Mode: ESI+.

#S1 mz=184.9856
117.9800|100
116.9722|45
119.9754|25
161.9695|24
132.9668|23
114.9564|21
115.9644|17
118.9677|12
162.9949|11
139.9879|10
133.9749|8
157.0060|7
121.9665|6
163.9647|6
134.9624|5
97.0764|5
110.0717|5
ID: Reads as inorganic or metal-containing ion. Observed at 435 s.

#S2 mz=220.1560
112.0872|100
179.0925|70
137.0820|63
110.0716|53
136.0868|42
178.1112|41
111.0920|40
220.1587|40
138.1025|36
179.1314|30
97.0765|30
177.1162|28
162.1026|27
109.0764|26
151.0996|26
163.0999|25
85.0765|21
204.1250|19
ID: Ion formula probably C11H18N5+. Observed at 454 s.

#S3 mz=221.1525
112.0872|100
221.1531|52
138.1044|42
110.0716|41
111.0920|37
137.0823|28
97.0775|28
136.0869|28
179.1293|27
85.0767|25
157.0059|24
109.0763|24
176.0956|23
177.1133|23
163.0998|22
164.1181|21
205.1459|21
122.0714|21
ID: Precursor loses C2H7N to 176.0956. By mass alone: 164.1181 C9H14N3+, 137.0823 C6H9N4+, 136.0869 C7H10N3+, 122.0714 C6H8N3+, 112.0872 C5H10N3+, 110.0716 C5H8N3+, 85.0767 C4H9N2+. Often a marker: 110.0716 (histidine immonium); isomers are possible. Formula: undetermined. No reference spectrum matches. Observed at 450 s.

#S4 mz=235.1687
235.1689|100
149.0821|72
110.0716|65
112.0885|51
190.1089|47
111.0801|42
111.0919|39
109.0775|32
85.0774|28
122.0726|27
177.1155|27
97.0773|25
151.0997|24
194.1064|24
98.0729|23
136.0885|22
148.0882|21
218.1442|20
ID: Precursor loses NH3 to 218.1442. By mass alone: 110.0716 C5H8N3+. Often a marker: 110.0716 (histidine immonium); isomers are possible. Formula: undetermined. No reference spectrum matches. Observed at 426 s.

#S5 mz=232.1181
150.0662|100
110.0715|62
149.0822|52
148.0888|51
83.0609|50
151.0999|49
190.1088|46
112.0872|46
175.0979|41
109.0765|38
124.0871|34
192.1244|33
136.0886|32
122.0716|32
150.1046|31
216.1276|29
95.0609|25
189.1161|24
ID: Precursor loses C2H2O to 190.1088. By mass alone: 124.0871 C6H10N3+, 122.0716 C6H8N3+, 112.0872 C5H10N3+, 110.0715 C5H8N3+, 109.0765 C6H9N2+, 95.0609 C5H7N2+, 83.0609 C4H7N2+. Often a marker: 110.0715 (histidine immonium); isomers are possible. Candidate ion formulas, none certain: C11H14N5O+ 0.09. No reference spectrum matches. Observed at 426 s.

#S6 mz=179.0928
137.0821|100 (C6H9N4+ (loss of C2H2O))
138.1023|25
95.0608|24 (C5H7N2+ (loss of C3H4N2O))
179.0927|22 (C8H11N4O+ (precursor))
136.0869|19 (C7H10N3+ (loss of HNCO))
116.9721|19
110.0716|17 (C5H8N3+ (loss of C3H3NO))
139.0614|15 (C5H7N4O+ (loss of C3H4))
112.0872|14 (C5H10N3+ (loss of C3HNO))
139.0977|12
97.0764|11 (C5H9N2+ (loss of C3H2N2O))
122.0714|9 (C6H8N3+ (loss of C2H3NO))
162.1023|9
111.0919|8 (C6H11N2+ (loss of C2N2O))
96.0561|8 (C4H6N3+ (loss of C4H5NO))
161.0818|8 (C8H9N4+ (loss of H2O))
139.9877|7
120.0559|7 (C6H6N3+ (loss of C2H5NO))
ID: Ion C8H11N4O+, likely [M+H]+ of C8H10N4O; structure open. Observed at 442 s.

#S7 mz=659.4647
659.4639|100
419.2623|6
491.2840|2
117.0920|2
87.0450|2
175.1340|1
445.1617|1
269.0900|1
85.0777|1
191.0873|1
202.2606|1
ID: By mass alone: 117.0920 C6H13O2+, 87.0450 C4H7O2+. Formula: undetermined. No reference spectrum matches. Observed at 431 s.

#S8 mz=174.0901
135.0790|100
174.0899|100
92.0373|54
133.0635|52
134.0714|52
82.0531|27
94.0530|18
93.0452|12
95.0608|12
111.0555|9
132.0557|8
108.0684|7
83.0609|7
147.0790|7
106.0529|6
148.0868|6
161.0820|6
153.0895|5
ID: By mass alone: 134.0714 C7H8N3+, 132.0557 C7H6N3+. Formula: undetermined. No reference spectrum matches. Observed at 429 s.

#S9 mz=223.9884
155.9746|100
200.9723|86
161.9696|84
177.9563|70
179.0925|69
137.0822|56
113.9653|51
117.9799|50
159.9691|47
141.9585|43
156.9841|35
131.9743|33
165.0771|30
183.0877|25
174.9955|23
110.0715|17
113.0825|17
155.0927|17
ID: Reads as inorganic or metal-containing ion. A better scan would help confirm this. Observed at 427 s.

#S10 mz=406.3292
406.3308|100 (C23H45NNaO3+ (precursor))
360.3235|66 (C22H43NNaO+ (loss of CH2O2))
361.3344|21
85.0774|21
91.9257|8
89.0606|7
151.0992|6
112.0882|6
ID: Ion formula probably C23H45NNaO3+. A better scan would help confirm this. Observed at 441 s.
Candidates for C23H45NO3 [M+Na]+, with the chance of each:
- 11-(dodecanoylamino)undecanoic acid, CCCCCCCCCCCC(=O)NCCCCCCCCCCC(=O)O: 0.05
- Serinolamide A, CCCCCCCCCCCCCC=CCCC(=O)N(C)C(CO)COC: 0.03
- something else: 0.92

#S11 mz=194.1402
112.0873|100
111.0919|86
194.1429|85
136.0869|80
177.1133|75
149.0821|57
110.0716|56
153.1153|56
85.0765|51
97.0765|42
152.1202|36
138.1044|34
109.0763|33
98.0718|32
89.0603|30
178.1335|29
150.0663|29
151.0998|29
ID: Precursor loses NH3 to 177.1133, C2H7N to 149.0821. Candidate ion formulas, none certain: C9H16N5+ 0.83. If right, neutral C9H15N5, [M+H]+. Assuming C9H16N5+: peaks explained: 149.0821 C7H9N4+, 136.0869 C7H10N3+, 112.0873 C5H10N3+, 111.0919 C6H11N2+, 110.0716 C5H8N3+, 109.0763 C6H9N2+, 98.0718 C4H8N3+, 97.0765 C5H9N2+, 85.0765 C4H9N2+. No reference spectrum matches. Observed at 432 s.

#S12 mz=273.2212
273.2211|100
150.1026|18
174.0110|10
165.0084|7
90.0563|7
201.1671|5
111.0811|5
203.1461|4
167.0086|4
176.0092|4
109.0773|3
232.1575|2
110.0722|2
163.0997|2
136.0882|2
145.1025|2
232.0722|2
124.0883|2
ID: Ion formula probably C19H29O+. This spectrum alone may not be enough to confirm it. Observed at 430 s.

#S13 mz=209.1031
168.0766|100 (C7H10N3O2+ (loss of C2H3N))
150.0661|40 (C7H8N3O+ (loss of C2H5NO))
110.0716|14 (C5H8N3+ (loss of C4H5NO2))
122.0713|12 (C6H8N3+ (loss of C3H5NO2))
117.9597|10
163.0976|10 (C8H11N4+ (loss of CH2O2))
124.0870|8 (C6H10N3+ (loss of C3H3NO2))
86.0605|8 (C4H8NO+)
97.0763|7 (C5H9N2+)
111.0920|7 (C6H11N2+ (loss of C3H2N2O2))
150.1045|6
112.0877|5 (C5H10N3+ (loss of C4H3NO2))
169.0817|5
109.0763|5 (C6H9N2+)
139.0994|5
165.1157|5
98.0726|5
201.0282|5
ID: Ion formula probably C9H13N4O2+. Observed at 436 s.

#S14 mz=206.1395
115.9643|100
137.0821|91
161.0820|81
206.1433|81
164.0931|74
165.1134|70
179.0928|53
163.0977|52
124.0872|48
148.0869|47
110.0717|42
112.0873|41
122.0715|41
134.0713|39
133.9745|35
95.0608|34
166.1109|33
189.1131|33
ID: Precursor loses NH3 to 189.1131, C3H6 to 164.0931, C2H7N to 161.0820. By mass alone: 148.0869 C8H10N3+, 134.0713 C7H8N3+, 124.0872 C6H10N3+, 122.0715 C6H8N3+, 112.0873 C5H10N3+, 110.0717 C5H8N3+, 95.0608 C5H7N2+. Often a marker: 110.0717 (histidine immonium); isomers are possible. Formula: undetermined. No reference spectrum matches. Observed at 435 s.

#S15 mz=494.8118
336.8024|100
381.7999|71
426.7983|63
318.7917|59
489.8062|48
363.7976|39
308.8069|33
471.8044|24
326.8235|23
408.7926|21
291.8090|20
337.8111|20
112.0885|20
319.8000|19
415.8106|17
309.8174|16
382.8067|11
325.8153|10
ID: Reads as inorganic or metal-containing ion. Observed at 431 s.

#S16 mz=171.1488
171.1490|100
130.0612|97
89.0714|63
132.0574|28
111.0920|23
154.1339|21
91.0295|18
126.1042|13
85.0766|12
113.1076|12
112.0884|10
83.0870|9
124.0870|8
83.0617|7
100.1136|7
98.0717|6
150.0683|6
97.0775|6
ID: Ion formula probably C9H19N2O+. This spectrum alone may not be enough to confirm it. Observed at 429 s.

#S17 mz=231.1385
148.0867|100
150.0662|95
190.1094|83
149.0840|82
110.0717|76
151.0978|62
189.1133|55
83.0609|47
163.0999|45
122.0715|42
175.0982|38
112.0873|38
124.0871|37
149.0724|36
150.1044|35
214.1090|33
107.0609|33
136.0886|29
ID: By mass alone: 124.0871 C6H10N3+, 112.0873 C5H10N3+, 110.0717 C5H8N3+, 83.0609 C4H7N2+. Often a marker: 110.0717 (histidine immonium); isomers are possible. Formula: undetermined. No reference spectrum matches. Observed at 452 s.

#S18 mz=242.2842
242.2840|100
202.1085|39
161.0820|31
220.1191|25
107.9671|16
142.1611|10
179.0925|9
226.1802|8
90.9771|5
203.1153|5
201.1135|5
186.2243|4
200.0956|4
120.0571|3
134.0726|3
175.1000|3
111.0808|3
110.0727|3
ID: Ion formula probably C16H36N+. Much of the strong signal is not assigned to this ion. Observed at 454 s.

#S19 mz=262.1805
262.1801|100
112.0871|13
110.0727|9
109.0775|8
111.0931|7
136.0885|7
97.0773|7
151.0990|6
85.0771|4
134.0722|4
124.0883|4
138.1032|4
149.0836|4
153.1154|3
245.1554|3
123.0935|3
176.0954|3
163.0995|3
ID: Ion formula probably C16H24NO2+. Observed at 450 s.

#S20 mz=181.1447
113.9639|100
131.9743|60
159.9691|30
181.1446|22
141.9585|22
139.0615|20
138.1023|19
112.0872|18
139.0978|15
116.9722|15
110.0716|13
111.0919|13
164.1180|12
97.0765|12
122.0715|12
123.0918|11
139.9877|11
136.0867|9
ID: Ion formula probably C9H17N4+. This spectrum alone may not be enough to confirm it. Much of the strong signal is not assigned to this ion. Observed at 453 s.

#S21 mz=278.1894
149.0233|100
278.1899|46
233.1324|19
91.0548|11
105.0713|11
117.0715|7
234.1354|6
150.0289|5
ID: Composition C20H24N+; not identified further. Much of the strong signal is not assigned to this ion. Observed at 453 s.

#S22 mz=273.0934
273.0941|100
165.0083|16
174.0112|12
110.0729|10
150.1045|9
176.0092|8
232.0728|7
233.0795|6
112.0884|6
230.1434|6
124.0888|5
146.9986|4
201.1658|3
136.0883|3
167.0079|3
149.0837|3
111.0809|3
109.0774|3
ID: By mass alone: 111.0809 C7H11O+. Formula: undetermined. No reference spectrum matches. Observed at 454 s.

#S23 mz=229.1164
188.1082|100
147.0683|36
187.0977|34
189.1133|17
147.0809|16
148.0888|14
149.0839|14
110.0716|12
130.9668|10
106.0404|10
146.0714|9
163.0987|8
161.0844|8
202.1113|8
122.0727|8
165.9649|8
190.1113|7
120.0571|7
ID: By mass alone: 146.0714 C8H8N3+, 110.0716 C5H8N3+, 106.0404 C5H4N3+. Formula: undetermined. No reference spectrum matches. Observed at 439 s.

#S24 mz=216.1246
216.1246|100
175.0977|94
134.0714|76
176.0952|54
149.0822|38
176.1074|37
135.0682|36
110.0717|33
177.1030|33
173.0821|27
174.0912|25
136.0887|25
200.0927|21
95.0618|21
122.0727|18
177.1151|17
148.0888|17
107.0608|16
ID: Ion formula probably C11H14N5+. This spectrum alone may not be enough to confirm it. Observed at 437 s.

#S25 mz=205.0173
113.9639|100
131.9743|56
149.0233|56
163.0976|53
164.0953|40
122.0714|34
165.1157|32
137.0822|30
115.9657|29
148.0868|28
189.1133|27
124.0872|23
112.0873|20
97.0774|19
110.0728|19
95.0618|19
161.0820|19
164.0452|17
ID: Reads as iron adduct ion (FeC7H9N4+). A better scan would help confirm this. Observed at 444 s.

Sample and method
Source: Homo sapiens
Instrument: Q Exactive
Preparation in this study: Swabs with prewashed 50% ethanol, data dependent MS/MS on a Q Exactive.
Extract: 50% ethanol swab
Material: skin or object surface swab
Title: MS Group 4 Person 4.1 through 4.4
Repository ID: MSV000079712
